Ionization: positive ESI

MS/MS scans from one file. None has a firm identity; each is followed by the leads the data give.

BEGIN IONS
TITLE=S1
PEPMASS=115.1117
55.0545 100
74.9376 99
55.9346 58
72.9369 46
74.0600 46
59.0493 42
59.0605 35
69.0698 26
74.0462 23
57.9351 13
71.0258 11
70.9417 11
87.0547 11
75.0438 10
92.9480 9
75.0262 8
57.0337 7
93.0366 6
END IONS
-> Likely formula C7H14O ([M+H]+, ion C7H15O+). Some main peaks are unassigned, so the spectrum may be mixed.

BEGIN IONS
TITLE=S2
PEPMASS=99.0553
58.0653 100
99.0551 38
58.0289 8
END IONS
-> Low-mass fragments fit 58.0289 C2H4NO+. No confident formula. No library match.

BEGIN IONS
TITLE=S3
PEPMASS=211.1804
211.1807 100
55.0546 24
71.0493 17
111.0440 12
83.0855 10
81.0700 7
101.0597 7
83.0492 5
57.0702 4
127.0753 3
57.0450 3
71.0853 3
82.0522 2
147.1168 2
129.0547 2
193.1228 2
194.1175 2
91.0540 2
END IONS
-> Best ion formula, uncertain: C12H23N2O+.
Assigned peaks: m/z 211.1807 C12H23N2O+ precursor; m/z 147.1168 C11H15+ (CH8N2O lost); m/z 91.0540 C7H7+ (C5H16N2O lost); m/z 83.0855 C6H11+ (C6H12N2O lost); m/z 83.0492 C5H7O+ (C7H16N2 lost); m/z 81.0700 C6H9+ (C6H14N2O lost); m/z 71.0853 C5H11+ (C7H12N2O lost); m/z 71.0493 C4H7O+ (C8H16N2 lost); m/z 57.0702 C4H9+ (C8H14N2O lost); m/z 57.0450 C2H5N2+ (C10H18O lost); m/z 55.0546 C4H7+ (C8H16N2O lost)

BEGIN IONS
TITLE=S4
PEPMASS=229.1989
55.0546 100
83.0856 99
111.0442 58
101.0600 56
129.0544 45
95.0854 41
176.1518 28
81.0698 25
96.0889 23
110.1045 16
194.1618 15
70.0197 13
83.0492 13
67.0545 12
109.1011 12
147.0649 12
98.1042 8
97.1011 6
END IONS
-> Losses from the precursor: H2O + NH3 to 194.1618. Low-mass fragments fit 97.1011 C7H13+, 83.0856 C6H11+, 55.0546 C4H7+. No confident formula. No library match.

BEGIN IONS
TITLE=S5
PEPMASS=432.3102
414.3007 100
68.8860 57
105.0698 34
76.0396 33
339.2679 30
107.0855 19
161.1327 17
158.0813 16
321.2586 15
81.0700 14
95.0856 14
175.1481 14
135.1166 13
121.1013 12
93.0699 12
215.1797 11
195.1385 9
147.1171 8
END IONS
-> [M+H-H2O]+ of C26H43NO5; probably Glycoursodeoxycholic acid, CC(CCC(=O)NCC(=O)O)C1CCC2C3C(O)CC4CC(O)CCC4(C)C3CCC12C or a near isomer. Class: Steroids and steroid derivatives.
Assigned peaks: m/z 414.3007 C26H40NO3+ (H2O lost); m/z 339.2679 C24H35O+ (C2H7NO3 lost); m/z 321.2586 C24H33+ (C2H9NO4 lost); m/z 215.1797 C16H23+; m/z 195.1385 C12H19O2+; m/z 175.1481 C13H19+; m/z 161.1327 C12H17+; m/z 158.0813 C7H12NO3+; m/z 147.1171 C11H15+; m/z 135.1166 C10H15+; m/z 121.1013 C9H13+; m/z 107.0855 C8H11+; m/z 105.0698 C8H9+; m/z 95.0856 C7H11+; m/z 93.0699 C7H9+; m/z 81.0700 C6H9+; m/z 76.0396 C2H6NO2+
Structure candidates, most likely first: Glycohyodeoxycholic acid, CC(CCC(=O)NCC(=O)O)C1CCC2C3CC(O)C4CC(O)CCC4(C)C3CCC12C as [M+H-H2O]+, p=0.09; Glycoursodeoxycholic acid, CC(CCC(=O)NCC(=O)O)C1CCC2C3C(O)CC4CC(O)CCC4(C)C3CCC12C as [M+H-H2O]+, p=0.09; CC(CCC(=O)NCC(=O)O)C1CCC2C3CC=C4CC(O)CCC4(C)C3CCC12C as [M+H]+, p=0.06; none of these, p=0.76

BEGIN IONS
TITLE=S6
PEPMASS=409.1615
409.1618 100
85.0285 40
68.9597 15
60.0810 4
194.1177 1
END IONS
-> Low-mass fragments fit 85.0285 C4H5O2+, 60.0810 C3H10N+. Commonly read as 85.0285 (the acylcarnitine marker), though other structures fit. No confident formula. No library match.

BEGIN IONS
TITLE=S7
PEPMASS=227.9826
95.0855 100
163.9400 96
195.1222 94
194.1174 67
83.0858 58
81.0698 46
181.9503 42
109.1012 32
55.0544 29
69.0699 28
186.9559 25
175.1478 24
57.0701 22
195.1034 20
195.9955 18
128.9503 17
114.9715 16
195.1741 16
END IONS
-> No confident formula. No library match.

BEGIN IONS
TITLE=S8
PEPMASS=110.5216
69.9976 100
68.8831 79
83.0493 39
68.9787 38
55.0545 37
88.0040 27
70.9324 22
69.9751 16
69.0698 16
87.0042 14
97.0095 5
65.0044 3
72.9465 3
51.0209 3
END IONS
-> No confident formula. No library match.

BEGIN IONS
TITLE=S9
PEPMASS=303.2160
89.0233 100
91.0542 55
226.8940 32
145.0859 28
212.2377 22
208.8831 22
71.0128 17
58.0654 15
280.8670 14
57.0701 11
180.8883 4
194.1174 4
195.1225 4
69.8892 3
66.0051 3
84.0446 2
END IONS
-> Low-mass fragments fit 145.0859 C7H13O3+, 91.0542 C7H7+, 89.0233 C3H5O3+, 71.0128 C3H3O2+, 58.0654 C3H8N+, 57.0701 C4H9+. Commonly read as 91.0542 (benzyl or tropylium), though other structures fit. No confident formula. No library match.

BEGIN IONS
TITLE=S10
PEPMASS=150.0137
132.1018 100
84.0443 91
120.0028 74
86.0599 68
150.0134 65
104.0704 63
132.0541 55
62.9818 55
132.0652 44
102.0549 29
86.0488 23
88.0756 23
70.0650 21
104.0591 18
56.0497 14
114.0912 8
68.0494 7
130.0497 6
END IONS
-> Losses from the precursor: CH2O to 120.0028. No confident formula. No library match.

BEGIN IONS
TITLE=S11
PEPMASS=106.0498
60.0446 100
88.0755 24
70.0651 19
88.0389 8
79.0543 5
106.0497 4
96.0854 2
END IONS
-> [M+H]+ of C3H7NO3, probably SERINE, NC(CO)C(=O)O.
Assigned peaks: m/z 106.0497 C3H8NO3+ precursor; m/z 88.0389 C3H6NO2+ (H2O lost); m/z 60.0446 C2H6NO+ (CH2O2 lost)
Structure candidates for C3H7NO3 [M+H]+, most likely first: SERINE, NC(CO)C(=O)O, p=0.85; none of these, p=0.15

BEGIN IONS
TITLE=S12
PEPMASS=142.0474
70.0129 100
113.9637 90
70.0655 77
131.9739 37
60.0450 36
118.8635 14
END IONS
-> Low-mass fragments fit 70.0655 C4H8N+, 60.0450 C2H6NO+. Commonly read as 70.0655 (proline immonium), though other structures fit. No confident formula. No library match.

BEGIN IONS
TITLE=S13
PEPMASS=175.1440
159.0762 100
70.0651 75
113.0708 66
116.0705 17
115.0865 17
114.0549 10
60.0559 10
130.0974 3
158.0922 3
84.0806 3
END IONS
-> Ion formula C8H19N2O2+; adduct and structure open.
Assigned peaks: m/z 116.0705 C5H10NO2+ (C3H9N lost); m/z 115.0865 C5H11N2O+ (C3H8O lost); m/z 113.0708 C5H9N2O+ (C3H10O lost); m/z 70.0651 C4H8N+ (C4H11NO2 lost)

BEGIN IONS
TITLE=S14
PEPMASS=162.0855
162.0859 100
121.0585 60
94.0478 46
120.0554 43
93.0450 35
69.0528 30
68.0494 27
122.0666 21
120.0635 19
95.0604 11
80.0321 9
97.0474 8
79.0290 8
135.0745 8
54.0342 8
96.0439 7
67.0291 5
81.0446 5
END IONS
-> Losses from the precursor: HCN to 135.0745. No confident formula. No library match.

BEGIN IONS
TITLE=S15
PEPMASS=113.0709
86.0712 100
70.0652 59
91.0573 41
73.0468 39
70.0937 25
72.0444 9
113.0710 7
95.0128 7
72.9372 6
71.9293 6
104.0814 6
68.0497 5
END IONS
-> Best ion formula, uncertain: C5H9N2O+. Some main peaks are unassigned, so the spectrum may be mixed.

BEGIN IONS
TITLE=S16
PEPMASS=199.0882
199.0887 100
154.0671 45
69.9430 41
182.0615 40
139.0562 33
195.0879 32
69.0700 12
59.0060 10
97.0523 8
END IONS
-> Losses from the precursor: NH3 to 182.0615, CH3NO to 154.0671. Low-mass fragments fit 69.0700 C5H9+. No confident formula. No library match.

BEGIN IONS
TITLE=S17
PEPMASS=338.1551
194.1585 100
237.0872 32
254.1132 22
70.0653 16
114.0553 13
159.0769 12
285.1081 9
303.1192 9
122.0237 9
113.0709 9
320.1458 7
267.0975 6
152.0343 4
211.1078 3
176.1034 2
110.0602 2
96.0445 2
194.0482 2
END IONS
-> Low-mass fragments fit 159.0769 C6H11N2O3+, 114.0553 C5H8NO2+, 113.0709 C5H9N2O+, 70.0653 C4H8N+. Commonly read as 70.0653 (proline immonium), though other structures fit. No confident formula. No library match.

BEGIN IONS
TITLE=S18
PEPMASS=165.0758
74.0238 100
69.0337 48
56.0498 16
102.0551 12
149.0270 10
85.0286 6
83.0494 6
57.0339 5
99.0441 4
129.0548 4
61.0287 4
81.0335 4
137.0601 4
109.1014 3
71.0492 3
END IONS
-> Likely formula C6H12O5 ([M+H]+, ion C6H13O5+). Some main peaks are unassigned, so the spectrum may be mixed.

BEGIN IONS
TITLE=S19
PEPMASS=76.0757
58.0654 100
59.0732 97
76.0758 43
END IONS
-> [M+H]+ of C3H9NO, probably Trimethylamine N-oxide, C[N+](C)(C)[O-]. Class: Organonitrogen compounds.
Assigned peaks: m/z 76.0758 C3H10NO+ precursor; m/z 58.0654 C3H8N+ (H2O lost)
Structure candidates for C3H9NO [M+H]+, most likely first: Trimethylamine N-oxide, C[N+](C)(C)[O-], p=0.90; none of these, p=0.10

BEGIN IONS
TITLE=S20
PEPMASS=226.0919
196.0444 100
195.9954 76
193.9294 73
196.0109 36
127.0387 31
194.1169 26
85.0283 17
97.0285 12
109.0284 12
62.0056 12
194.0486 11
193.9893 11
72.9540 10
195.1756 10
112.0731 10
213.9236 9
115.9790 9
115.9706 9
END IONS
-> Best ion formula, uncertain: C7H16NO7+. Some main peaks are unassigned, so the spectrum may be mixed.

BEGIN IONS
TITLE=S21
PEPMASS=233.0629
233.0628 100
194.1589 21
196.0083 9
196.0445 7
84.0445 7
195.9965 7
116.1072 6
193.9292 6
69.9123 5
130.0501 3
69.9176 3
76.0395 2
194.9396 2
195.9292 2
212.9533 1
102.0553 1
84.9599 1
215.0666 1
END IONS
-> Low-mass fragments fit 130.0501 C5H8NO3+, 102.0553 C4H8NO2+, 84.0445 C4H6NO+, 76.0395 C2H6NO2+. Commonly read as 84.0445 (glutamate or glutamine fragment), though other structures fit. No confident formula. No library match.

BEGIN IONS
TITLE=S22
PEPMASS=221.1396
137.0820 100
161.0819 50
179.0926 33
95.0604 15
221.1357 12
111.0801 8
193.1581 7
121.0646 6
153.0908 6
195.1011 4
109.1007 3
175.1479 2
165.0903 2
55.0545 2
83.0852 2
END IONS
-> Losses from the precursor: C3H6 to 179.0926. Low-mass fragments fit 161.0819 C8H9N4+, 137.0820 C6H9N4+, 95.0604 C5H7N2+. Candidate ion formulas, none certain: C11H17N4O+ (score 0.47, explains 79%). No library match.

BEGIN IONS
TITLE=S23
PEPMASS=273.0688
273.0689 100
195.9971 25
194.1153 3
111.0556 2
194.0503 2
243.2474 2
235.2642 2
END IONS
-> Low-mass fragments fit 111.0556 C5H7N2O+. Candidate ion formulas, none certain: C14H13N2O2S+ (score 0.82, explains 63%). The first would be C14H12N2O2S as [M+H]+. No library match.

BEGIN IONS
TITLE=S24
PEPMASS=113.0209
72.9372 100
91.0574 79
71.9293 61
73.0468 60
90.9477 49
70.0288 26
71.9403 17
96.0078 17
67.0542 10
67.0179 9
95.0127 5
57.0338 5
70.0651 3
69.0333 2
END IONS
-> No confident formula. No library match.

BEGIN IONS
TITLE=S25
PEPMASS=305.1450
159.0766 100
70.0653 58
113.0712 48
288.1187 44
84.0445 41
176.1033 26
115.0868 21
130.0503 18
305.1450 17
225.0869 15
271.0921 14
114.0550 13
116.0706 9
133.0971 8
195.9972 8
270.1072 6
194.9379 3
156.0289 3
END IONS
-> [M+H]+ of C11H20N4O6, probably gamma-glutamylcitrulline, NC(=O)NCCCC(NC(=O)CCC(N)C(=O)O)C(=O)O.
Assigned peaks: m/z 305.1450 C11H21N4O6+ precursor; m/z 288.1187 C11H18N3O6+ (NH3 lost); m/z 225.0869 C10H13N2O4+ (CH8N2O2 lost); m/z 176.1033 C6H14N3O3+ (piece *NC(CCCNC(N)=O)C(=O)O); m/z 159.0766 C6H11N2O3+ (piece *C(CCCNC(N)=O)C(=O)O); m/z 133.0971 C5H13N2O2+ (C6H8N2O4 lost); m/z 130.0503 C5H8NO3+ (piece *C(=O)CCC(N)C(=O)O); m/z 116.0706 C5H10NO2+ (C6H11N3O4 lost); m/z 115.0868 C5H11N2O+ (C6H10N2O5 lost); m/z 114.0550 C5H8NO2+ (C6H13N3O4 lost); m/z 113.0712 C5H9N2O+ (C6H12N2O5 lost); m/z 84.0445 C4H6NO+; m/z 70.0653 C4H8N+
Structure candidates for C11H20N4O6 [M+H]+, most likely first: gamma-glutamylcitrulline, NC(=O)NCCCC(NC(=O)CCC(N)C(=O)O)C(=O)O, p=0.77; none of these, p=0.23
